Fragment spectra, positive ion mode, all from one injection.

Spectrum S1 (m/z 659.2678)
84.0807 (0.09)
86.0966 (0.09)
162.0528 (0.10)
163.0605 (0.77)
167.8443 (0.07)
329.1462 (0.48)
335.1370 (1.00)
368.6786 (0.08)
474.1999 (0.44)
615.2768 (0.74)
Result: Best ion formula, uncertain: C33H40N4NaO9+. Likely class: Tetrapyrroles and derivatives. Estimated probability 0.74. Retention time: 3.2 min.
Peak formulas, by exact mass: m/z 84.0807 C5H10N+; m/z 86.0966 C5H12N+; m/z 162.0528 C7H9NNaO2+; m/z 335.1370 C18H20N2NaO3+; m/z 615.2768 C32H40N4NaO7+ loss of CO2

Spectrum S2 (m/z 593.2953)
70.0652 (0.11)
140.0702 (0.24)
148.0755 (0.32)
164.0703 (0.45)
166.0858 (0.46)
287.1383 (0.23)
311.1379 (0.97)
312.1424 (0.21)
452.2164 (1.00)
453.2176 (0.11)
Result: Ion C32H41N4O7+, likely [M+H]+ of C32H40N4O7; structure open. Likely class: Tetrapyrroles and derivatives. Estimated probability 0.88. Retention time: 3.2 min.
Peak formulas, by exact mass: m/z 70.0652 C4H8N+; m/z 140.0702 C7H10NO2+; m/z 148.0755 C9H10NO+; m/z 164.0703 C9H10NO2+; m/z 166.0858 C9H12NO2+; m/z 287.1383 C16H19N2O3+; m/z 311.1379 C18H19N2O3+; m/z 452.2164 C25H30N3O5+

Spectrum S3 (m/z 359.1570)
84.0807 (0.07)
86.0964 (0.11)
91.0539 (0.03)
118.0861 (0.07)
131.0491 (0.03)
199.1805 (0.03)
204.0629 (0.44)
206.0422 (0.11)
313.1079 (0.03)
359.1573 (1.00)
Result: Best ion formula, uncertain: C17H24N2NaO5+. Estimated probability 0.62. Retention time: 3.2 min.
Peak formulas, by exact mass: m/z 84.0807 C5H10N+; m/z 86.0964 C5H12N+; m/z 91.0539 C7H7+; m/z 118.0861 C5H12NO2+; m/z 131.0491 C9H7O+; m/z 204.0629 C9H11NNaO3+; m/z 206.0422 C8H9NNaO4+; m/z 359.1573 C17H24N2NaO5+ precursor

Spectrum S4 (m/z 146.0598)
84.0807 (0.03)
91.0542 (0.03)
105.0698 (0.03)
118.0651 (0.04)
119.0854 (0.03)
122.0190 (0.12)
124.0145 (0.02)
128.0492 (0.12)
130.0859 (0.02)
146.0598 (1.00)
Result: The ion is C9H8NO+. Retention time: 3.2 min.

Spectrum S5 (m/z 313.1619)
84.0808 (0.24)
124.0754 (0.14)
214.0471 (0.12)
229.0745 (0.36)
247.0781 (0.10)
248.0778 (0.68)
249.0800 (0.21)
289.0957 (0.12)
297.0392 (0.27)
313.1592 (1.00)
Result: Fragments with one fitting formula: 84.0808 C5H10N+. Retention time: 3.2 min.

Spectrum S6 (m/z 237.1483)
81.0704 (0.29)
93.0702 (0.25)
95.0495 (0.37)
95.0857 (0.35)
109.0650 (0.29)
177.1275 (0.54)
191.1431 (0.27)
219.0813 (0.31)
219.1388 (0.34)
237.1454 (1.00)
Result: Losses from the precursor: H2O to 219.1388, CH2O2 to 191.1431, C2H4O2 to 177.1275. Fragments with one fitting formula: 109.0650 C7H9O+, 95.0857 C7H11+, 95.0495 C6H7O+, 93.0702 C7H9+, 81.0704 C6H9+. Retention time: 3.2 min.

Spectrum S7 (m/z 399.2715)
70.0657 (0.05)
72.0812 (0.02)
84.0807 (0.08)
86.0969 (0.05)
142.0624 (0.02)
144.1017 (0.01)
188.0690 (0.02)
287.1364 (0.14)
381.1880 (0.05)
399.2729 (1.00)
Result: Fragments with one fitting formula: 144.1017 C7H14NO2+, 86.0969 C5H12N+, 84.0807 C5H10N+, 72.0812 C4H10N+, 70.0657 C4H8N+. Retention time: 3.2 min.

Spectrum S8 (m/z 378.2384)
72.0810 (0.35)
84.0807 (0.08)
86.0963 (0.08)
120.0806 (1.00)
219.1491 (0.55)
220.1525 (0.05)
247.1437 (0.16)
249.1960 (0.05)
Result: Tentatively Phe-Leu-Val, CC(C)CC(NC(=O)C(N)Cc1ccccc1)C(=O)NC(C(=O)O)C(C)C or a related isomer (C20H31N3O4, [M+H]+). Likely class: Polypeptides. Estimated probability 0.53. Retention time: 3.2 min.
Peak formulas, by exact mass: m/z 72.0810 C4H10N+; m/z 84.0807 C5H10N+; m/z 86.0963 C5H12N+; m/z 120.0806 C8H10N+; m/z 219.1491 C13H19N2O+; m/z 247.1437 C14H19N2O2+; m/z 249.1960 C15H25N2O+

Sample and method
Source: Mus musculus
Instrument: Q Exactive
Preparation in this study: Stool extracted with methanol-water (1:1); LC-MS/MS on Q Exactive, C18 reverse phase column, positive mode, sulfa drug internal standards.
Latitude and longitude as deposited: 42.06 N, 87.67 W
Strain: C57BL/6N
Treatment: BBS (control)
Sleep: ad libitum
Extract: methanol-water (1:1)
Material: stool
Time: post stress
Method: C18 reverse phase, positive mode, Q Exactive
Dataset: ONR Primary - Stool
Accession: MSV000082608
